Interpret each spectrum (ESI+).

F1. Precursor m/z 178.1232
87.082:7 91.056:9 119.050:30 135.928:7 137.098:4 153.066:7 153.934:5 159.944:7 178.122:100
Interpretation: Losses from the precursor: C3H9N to 119.050. Tentative composition C11H16NO+. This scan alone may not settle the call. Retention time: 8.0 min.

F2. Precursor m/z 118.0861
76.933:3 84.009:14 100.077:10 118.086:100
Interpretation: Tentative composition C5H12NO2+. This scan alone may not settle the call. Retention time: 8.7 min.

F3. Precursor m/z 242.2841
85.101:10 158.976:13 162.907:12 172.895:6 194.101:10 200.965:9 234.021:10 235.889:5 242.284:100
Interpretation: Composition C16H36N+; not identified further. Retention time: 8.3 min.

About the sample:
Species: Mus musculus
Acquired on: Bruker impact HD (Q-TOF)
Study design: Maternal and fetal metabolites of pregnant mice at embryonic day 16.5 were profiled by LC-MS.
Run details: time: embryonic day 16.5
Dataset: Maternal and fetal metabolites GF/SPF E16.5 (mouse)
